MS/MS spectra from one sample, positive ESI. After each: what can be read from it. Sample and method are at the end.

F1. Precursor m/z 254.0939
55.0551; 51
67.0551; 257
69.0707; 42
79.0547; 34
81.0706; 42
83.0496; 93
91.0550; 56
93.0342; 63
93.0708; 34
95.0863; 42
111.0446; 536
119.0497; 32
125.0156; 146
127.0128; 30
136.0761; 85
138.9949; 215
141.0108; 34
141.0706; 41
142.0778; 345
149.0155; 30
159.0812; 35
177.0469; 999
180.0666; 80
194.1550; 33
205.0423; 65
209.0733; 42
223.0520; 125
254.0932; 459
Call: Tentative composition C13H17ClNO2+. Observed at 2.6 min.
Assigned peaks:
55.0551 C4H7+
67.0551 C5H7+
69.0707 C5H9+
81.0706 C6H9+
83.0496 C5H7O+
91.0550 C7H7+
93.0342 C6H5O+
95.0863 C7H11+
111.0446 C6H7O2+
125.0156 C7H6Cl+
136.0761 C8H10NO+
138.9949 C7H4ClO+
141.0706 C11H9+
142.0778 C11H10+•
177.0469 C11H10Cl+ (loss of C2H7NO2)
205.0423 C12H10ClO+ (loss of CH7NO)
209.0733 C12H14ClO+ (loss of CH3NO)
254.0932 C13H17ClNO2+ (precursor)

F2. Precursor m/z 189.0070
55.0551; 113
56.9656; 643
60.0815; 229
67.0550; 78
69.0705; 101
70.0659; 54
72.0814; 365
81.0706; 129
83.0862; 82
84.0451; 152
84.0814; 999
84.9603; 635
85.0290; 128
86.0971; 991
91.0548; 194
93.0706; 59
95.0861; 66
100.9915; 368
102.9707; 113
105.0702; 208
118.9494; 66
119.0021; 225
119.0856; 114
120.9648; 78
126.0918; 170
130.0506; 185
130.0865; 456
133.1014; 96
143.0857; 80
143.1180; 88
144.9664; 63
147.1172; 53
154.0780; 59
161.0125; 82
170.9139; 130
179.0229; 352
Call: Probably not a sample metabolite as such: calcium adduct ion, CaC5H9O5+. This scan alone may not settle the call. Observed at 0.5 min.

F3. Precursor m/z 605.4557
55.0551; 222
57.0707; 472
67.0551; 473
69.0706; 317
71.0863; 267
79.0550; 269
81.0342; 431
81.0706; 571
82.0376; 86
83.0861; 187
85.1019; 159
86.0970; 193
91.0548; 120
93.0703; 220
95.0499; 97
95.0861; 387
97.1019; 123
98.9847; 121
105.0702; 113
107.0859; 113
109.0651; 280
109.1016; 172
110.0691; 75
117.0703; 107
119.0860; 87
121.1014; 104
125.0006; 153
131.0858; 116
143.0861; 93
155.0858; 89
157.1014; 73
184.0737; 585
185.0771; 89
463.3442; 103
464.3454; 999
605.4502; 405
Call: Small ions: 157.1014 C12H13+, 155.0858 C12H11+, 143.0861 C11H11+, 131.0858 C10H11+, 121.1014 C9H13+, 119.0860 C9H11+, 117.0703 C9H9+, 109.1016 C8H13+, 109.0651 C7H9O+, 107.0859 C8H11+, 105.0702 C8H9+, 97.1019 C7H13+, 95.0861 C7H11+, 95.0499 C6H7O+, 93.0703 C7H9+, 91.0548 C7H7+, 86.0970 C5H12N+, 85.1019 C6H13+, 83.0861 C6H11+, 81.0706 C6H9+, 81.0342 C5H5O+, 79.0550 C6H7+, 71.0863 C5H11+, 69.0706 C5H9+, 67.0551 C5H7+, 57.0707 C4H9+, 55.0551 C4H7+. Observed at 3.1 min.

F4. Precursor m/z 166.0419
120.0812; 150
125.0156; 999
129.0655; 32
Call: Formula candidates: C9H9ClN+ (54% of fragment height). Top candidate: [M+H]+ of C9H8ClN. Observed at 2.3 min.

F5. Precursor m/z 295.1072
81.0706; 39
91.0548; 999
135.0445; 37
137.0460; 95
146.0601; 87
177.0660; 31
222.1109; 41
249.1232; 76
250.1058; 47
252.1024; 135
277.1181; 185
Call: Tentative composition C17H15N2O3+. Another ion of the same compound would help confirm this. Observed at 2.5 min.
Assigned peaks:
91.0548 C7H7+
146.0601 C9H8NO+
252.1024 C16H14NO2+ (loss of HNCO)

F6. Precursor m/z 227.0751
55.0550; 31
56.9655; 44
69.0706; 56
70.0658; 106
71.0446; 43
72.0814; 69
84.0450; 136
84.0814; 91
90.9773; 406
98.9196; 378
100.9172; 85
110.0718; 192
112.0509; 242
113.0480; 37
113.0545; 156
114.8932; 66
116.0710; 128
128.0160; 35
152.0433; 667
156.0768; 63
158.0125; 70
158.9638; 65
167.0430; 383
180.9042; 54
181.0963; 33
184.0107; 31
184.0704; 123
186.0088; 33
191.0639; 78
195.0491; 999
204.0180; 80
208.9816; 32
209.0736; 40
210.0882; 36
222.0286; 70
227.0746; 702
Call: Losses from the precursor: CH4O to 195.0491, HNCO to 184.0704, C2H5NO2 to 152.0433. Small ions: 156.0768 C6H10N3O2+, 112.0509 C4H6N3O+, 69.0706 C5H9+. Observed at 0.3 min.

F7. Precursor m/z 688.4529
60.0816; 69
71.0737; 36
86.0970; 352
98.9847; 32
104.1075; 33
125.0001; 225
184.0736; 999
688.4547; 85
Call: Tentative composition C36H67NO9P+. Class: Glycerophospholipids. Observed at 3.2 min.
Assigned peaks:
60.0816 C3H10N+
86.0970 C5H12N+
125.0001 C2H6O4P+
184.0736 C5H15NO4P+
688.4547 C36H67NO9P+ (precursor)

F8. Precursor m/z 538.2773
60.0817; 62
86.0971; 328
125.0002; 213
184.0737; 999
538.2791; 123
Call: Small ions: 86.0971 C5H12N+, 60.0817 C3H10N+. Observed at 2.5 min.

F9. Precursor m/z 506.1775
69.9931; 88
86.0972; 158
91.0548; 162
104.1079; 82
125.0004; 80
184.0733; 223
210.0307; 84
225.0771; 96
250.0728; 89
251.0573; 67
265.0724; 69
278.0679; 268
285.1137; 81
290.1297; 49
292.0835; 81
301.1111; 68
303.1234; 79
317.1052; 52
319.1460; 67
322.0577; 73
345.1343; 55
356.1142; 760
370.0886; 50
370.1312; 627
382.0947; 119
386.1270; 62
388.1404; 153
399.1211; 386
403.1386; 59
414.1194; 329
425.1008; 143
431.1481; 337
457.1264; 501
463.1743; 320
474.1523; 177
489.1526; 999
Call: Losses from the precursor: NH3 to 489.1526, HNCO to 463.1743, C2H5NO2 to 431.1481. Small ions: 104.1079 C5H14NO+, 91.0548 C7H7+, 86.0972 C5H12N+. Possible markers: 91.0548 (benzyl or tropylium). Formula candidates: C24H32N3O5S2+ (100% of fragment height); C26H29NNaO8+ (93% of fragment height); C23H28N3O10+ (100% of fragment height). Observed at 2.5 min.

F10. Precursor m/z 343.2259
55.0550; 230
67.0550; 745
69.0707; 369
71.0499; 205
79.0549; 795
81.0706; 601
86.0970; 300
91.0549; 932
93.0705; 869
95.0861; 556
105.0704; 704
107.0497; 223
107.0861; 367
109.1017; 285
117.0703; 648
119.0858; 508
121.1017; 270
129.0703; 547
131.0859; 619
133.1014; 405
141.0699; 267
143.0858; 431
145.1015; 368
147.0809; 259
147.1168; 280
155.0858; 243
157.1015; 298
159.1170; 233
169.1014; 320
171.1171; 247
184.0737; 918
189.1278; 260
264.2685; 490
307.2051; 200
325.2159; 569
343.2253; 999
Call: Small ions: 171.1171 C13H15+, 169.1014 C13H13+, 159.1170 C12H15+, 157.1015 C12H13+, 155.0858 C12H11+, 145.1015 C11H13+, 143.0858 C11H11+, 141.0699 C11H9+, 133.1014 C10H13+, 131.0859 C10H11+, 129.0703 C10H9+, 121.1017 C9H13+, 119.0858 C9H11+, 117.0703 C9H9+, 109.1017 C8H13+, 107.0861 C8H11+, 107.0497 C7H7O+, 105.0704 C8H9+, 95.0861 C7H11+, 93.0705 C7H9+, 91.0549 C7H7+, 86.0970 C5H12N+, 81.0706 C6H9+, 79.0549 C6H7+, 71.0499 C4H7O+, 69.0707 C5H9+, 67.0550 C5H7+, 55.0550 C4H7+. Possible markers: 91.0549 (benzyl or tropylium). Observed at 2.9 min.

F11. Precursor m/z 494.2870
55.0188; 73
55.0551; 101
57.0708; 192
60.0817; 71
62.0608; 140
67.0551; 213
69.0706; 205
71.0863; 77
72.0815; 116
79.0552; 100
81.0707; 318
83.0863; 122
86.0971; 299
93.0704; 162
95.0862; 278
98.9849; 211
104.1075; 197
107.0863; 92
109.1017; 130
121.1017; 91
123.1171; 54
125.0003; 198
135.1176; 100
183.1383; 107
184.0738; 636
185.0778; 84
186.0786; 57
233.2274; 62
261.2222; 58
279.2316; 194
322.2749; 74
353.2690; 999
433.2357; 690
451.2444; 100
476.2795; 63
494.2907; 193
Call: Tentative composition C23H45NO8P+. Class: Glycerophospholipids. Observed at 2.8 min.
Assigned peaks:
55.0188 C3H3O+
55.0551 C4H7+
57.0708 C4H9+
60.0817 C3H10N+
62.0608 C2H8NO+
67.0551 C5H7+
69.0706 C5H9+
71.0863 C5H11+
72.0815 C4H10N+
79.0552 C6H7+
81.0707 C6H9+
83.0863 C6H11+
86.0971 C5H12N+
93.0704 C7H9+
95.0862 C7H11+
98.9849 H4O4P+
104.1075 C5H14NO+
107.0863 C8H11+
109.1017 C8H13+
121.1017 C9H13+
123.1171 C9H15+
125.0003 C2H6O4P+
135.1176 C10H15+
183.1383 C11H19O2+
184.0738 C5H15NO4P+
233.2274 C17H29+
261.2222 C18H29O+
322.2749 C20H36NO2+
353.2690 C21H37O4+
433.2357 C21H38O7P+ (loss of C2H7NO)
476.2795 C23H43NO7P+ (loss of H2O)
494.2907 C23H45NO8P+ (precursor)

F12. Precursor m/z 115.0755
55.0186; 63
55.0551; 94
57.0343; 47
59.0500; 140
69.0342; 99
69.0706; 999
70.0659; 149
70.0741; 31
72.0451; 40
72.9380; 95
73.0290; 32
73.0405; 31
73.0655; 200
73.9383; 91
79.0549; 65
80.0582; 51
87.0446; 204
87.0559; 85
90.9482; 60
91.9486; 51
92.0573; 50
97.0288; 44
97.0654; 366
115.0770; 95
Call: Losses from the precursor: H2O to 97.0654, C2H4 to 87.0446, C2H2O to 73.0655, CH2O2 to 69.0706. Small ions: 97.0654 C6H9O+, 87.0559 C3H7N2O+, 87.0446 C4H7O2+, 73.0655 C4H9O+, 70.0659 C4H8N+, 69.0706 C5H9+, 69.0342 C4H5O+, 59.0500 C3H7O+, 55.0551 C4H7+, 55.0186 C3H3O+. Observed at 1.6 min.

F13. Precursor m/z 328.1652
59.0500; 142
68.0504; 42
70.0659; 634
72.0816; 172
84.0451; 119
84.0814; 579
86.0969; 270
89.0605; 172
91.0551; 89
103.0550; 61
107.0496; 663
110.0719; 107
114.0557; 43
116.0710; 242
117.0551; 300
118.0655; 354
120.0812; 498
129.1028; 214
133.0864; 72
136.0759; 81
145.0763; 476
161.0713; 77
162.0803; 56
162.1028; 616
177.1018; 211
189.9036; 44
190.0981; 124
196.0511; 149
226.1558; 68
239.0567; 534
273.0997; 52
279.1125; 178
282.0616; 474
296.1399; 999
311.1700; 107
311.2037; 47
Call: Losses from the precursor: CH4O to 296.1399. Formula candidates: C18H22N3O3+ (81% of fragment height). Top candidate: [M+H]+ of C18H21N3O3. Under C18H22N3O3+: main product ions: 296.1399 C17H18N3O2+, 196.0511 C11H6N3O+, 190.0981 C10H12N3O+, 162.1028 C9H12N3+, 161.0713 C9H9N2O+, 145.0763 C9H9N2+, 136.0759 C8H10NO+, 129.1028 C6H13N2O+, 120.0812 C8H10N+, 118.0655 C8H8N+, 117.0551 C5H9O3+, 116.0710 C5H10NO2+, 114.0557 C5H8NO2+, 110.0719 C5H8N3+, 107.0496 C7H7O+, 103.0550 C8H7+, 91.0551 C7H7+, 86.0969 C5H12N+, 84.0814 C5H10N+, 84.0451 C4H6NO+, 72.0816 C4H10N+, 70.0659 C4H8N+, 68.0504 C4H6N+, 59.0500 C3H7O+. Observed at 2.3 min.

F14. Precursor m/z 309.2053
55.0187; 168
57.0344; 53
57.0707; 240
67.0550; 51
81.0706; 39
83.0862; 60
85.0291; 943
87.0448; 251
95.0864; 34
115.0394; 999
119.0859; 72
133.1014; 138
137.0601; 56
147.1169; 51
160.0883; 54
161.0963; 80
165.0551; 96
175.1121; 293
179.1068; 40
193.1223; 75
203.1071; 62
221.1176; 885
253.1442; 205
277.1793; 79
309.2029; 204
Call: C18H29O4+; most likely C18H28O4 as [M+H]+. No structure assigned. Observed at 3.0 min.
Assigned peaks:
55.0187 C3H3O+
57.0344 C3H5O+
57.0707 C4H9+
67.0550 C5H7+
83.0862 C6H11+
85.0291 C4H5O2+
87.0448 C4H7O2+
115.0394 C5H7O3+
119.0859 C9H11+
133.1014 C10H13+
137.0601 C8H9O2+
147.1169 C11H15+
161.0963 C11H13O+
165.0551 C9H9O3+
175.1121 C12H15O+
179.1068 C11H15O2+
193.1223 C12H17O2+
221.1176 C13H17O3+ (loss of C5H12O)
253.1442 C14H21O4+ (loss of C4H8)

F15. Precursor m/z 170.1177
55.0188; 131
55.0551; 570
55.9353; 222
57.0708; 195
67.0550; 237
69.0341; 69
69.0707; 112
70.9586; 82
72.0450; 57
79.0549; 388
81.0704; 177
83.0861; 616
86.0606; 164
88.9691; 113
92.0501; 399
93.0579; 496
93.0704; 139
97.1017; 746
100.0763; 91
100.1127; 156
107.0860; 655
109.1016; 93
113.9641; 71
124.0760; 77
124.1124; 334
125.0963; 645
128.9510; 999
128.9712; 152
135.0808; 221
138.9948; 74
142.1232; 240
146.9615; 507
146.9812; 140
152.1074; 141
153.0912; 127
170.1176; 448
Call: Ion formula C9H16NO2+; adduct and structure open. Observed at 2.3 min.
Assigned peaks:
55.0188 C3H3O+
55.0551 C4H7+
57.0708 C4H9+
67.0550 C5H7+
69.0341 C4H5O+
69.0707 C5H9+
72.0450 C3H6NO+ (loss of C6H10O)
79.0549 C6H7+ (loss of C3H9NO2)
81.0704 C6H9+ (loss of C3H7NO2)
83.0861 C6H11+ (loss of C3H5NO2)
86.0606 C4H8NO+ (loss of C5H8O)
92.0501 C6H6N+ (loss of C3H10O2)
93.0579 C6H7N+•
93.0704 C7H9+ (loss of C2H7NO2)
97.1017 C7H13+ (loss of C2H3NO2)
100.0763 C5H10NO+ (loss of C4H6O)
100.1127 C6H14N+ (loss of C3H2O2)
107.0860 C8H11+ (loss of CH5NO2)
109.1016 C8H13+ (loss of CH3NO2)
124.0760 C7H10NO+ (loss of C2H6O)
124.1124 C8H14N+ (loss of CH2O2)
125.0963 C8H13O+ (loss of CH3NO)
135.0808 C9H11O+ (loss of H2O + NH3)
142.1232 C8H16NO+ (loss of CO)
152.1074 C9H14NO+ (loss of H2O)
153.0912 C9H13O2+ (loss of NH3)
170.1176 C9H16NO2+ (precursor)

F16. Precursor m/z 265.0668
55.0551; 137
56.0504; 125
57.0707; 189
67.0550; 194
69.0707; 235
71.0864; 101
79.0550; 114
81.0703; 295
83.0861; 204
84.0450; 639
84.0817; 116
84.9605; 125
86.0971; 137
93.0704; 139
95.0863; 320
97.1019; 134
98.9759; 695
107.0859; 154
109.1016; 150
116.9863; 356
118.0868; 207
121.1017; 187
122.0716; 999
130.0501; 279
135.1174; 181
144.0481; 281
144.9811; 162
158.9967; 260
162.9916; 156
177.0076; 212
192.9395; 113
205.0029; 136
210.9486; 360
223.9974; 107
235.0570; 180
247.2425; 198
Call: Losses from the precursor: CH2O to 235.0570. Small ions: 130.0501 C5H8NO3+, 109.1016 C8H13+, 107.0859 C8H11+, 95.0863 C7H11+, 93.0704 C7H9+, 84.0817 C5H10N+, 81.0703 C6H9+, 79.0550 C6H7+, 69.0707 C5H9+, 67.0550 C5H7+, 57.0707 C4H9+, 56.0504 C3H6N+, 55.0551 C4H7+. Observed at 0.4 min.

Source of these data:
Species: Mus musculus
MS platform: Q Exactive Plus
Preparation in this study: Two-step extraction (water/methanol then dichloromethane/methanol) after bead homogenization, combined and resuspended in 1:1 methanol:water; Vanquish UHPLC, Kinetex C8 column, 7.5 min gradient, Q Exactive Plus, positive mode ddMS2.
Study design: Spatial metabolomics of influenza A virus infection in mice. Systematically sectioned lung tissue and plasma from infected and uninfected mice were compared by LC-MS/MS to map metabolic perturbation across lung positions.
Sample metadata: extract: methanol-water then dichloromethane-methanol; treatment: influenza A virus infection; material: lung tissue; latitude and longitude as deposited: 35.19 N, 97.44 W; method: C8 reverse phase, positive polarity, ddMS2, Q Exactive Plus; health: influenza
Data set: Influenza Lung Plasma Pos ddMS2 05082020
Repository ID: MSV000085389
